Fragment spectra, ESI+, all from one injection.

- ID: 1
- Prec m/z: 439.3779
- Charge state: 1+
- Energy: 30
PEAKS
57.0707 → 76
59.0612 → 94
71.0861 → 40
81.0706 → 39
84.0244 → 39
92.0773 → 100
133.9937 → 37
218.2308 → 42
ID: Tentative composition C27H51O4+. Possibly formed in the source. Some main peaks are unassigned, so the spectrum may be mixed. Eluted at 658 s.

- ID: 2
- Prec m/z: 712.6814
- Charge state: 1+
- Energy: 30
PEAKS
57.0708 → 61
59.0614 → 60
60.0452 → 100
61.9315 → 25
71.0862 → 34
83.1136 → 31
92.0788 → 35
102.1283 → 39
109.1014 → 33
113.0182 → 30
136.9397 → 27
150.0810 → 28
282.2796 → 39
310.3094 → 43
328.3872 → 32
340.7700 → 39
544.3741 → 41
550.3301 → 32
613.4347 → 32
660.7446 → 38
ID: Tentative composition C44H90NO5+. This scan alone may not settle the call. Some main peaks are unassigned, so the spectrum may be mixed. Eluted at 663 s.

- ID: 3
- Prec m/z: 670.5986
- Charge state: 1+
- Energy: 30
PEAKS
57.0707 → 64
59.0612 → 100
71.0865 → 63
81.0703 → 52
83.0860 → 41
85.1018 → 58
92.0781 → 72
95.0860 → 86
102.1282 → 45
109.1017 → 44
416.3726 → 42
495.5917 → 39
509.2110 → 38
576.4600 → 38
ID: Tentative composition C40H80NO6+. Class: Glycerolipids. Eluted at 665 s.
Assigned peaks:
m/z 57.0707 C4H9+
m/z 71.0865 C5H11+
m/z 81.0703 C6H9+
m/z 83.0860 C6H11+
m/z 85.1018 C6H13+
m/z 95.0860 C7H11+
m/z 109.1017 C8H13+

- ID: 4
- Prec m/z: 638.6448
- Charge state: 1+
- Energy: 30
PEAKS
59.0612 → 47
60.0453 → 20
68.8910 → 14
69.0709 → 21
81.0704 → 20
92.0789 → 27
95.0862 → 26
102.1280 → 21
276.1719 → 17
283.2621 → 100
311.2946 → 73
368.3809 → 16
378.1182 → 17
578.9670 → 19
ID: Tentative composition C41H84NO3+. The spectrum may be mixed. Eluted at 665 s.

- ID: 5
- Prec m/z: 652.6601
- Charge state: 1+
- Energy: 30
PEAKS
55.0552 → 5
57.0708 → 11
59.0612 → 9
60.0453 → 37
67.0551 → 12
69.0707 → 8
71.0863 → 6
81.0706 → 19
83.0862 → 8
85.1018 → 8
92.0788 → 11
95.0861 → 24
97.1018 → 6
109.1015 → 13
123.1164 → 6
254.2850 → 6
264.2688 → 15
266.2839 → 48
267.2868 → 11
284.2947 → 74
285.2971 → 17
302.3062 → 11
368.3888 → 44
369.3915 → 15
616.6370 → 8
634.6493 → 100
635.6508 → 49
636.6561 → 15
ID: Likely the lipid Cer 42:0;O2 (C42H85NO3, [M+H]+). Eluted at 670 s.

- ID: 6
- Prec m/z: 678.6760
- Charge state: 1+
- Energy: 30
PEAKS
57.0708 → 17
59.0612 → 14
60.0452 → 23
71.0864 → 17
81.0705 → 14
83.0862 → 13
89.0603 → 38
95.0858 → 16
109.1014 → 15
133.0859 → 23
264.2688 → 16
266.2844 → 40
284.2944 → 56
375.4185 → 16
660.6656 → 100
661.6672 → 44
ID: Ion formula C44H88NO3+; adduct and structure open. Eluted at 670 s.

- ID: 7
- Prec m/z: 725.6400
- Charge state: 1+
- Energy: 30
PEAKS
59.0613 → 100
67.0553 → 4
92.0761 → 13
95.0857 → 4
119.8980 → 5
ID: Tentative composition C43H85N2O6+. This ion alone may not settle the call. Eluted at 670 s.
Assigned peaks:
m/z 59.0613 C2H7N2+
m/z 67.0553 C5H7+
m/z 95.0857 C7H11+

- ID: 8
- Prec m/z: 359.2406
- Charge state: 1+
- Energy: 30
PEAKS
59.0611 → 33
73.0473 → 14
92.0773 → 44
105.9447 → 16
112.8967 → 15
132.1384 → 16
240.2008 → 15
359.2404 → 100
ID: Tentative composition C17H36NaO6+. This ion alone may not settle the call. Some main peaks are unassigned, so the spectrum may be mixed. Eluted at 672 s.

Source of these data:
Source: Homo sapiens
MS platform: Thermo Q Exactive Orbitrap
This injection: strain: K562; genotype: IFITM3 overexpression; material: cultured cells; chromatography: Reversed phase; ACQUITY UPLC HSS T3 (150 x 2.1mm,1.8um); group: K562 Oe-IFITM3
Project: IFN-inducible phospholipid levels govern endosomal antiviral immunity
